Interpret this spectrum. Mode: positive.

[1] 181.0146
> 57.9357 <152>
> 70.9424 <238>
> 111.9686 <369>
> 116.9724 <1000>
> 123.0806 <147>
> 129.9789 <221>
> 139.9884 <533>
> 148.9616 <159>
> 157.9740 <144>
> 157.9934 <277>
Reads as inorganic or metal-containing ion. Retention time: 366 s.

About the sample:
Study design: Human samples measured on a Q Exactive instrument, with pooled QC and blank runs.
Sample: run type: blank; method: Q Exactive
Project: data grenoble-08-06-2020-blabla
Accession: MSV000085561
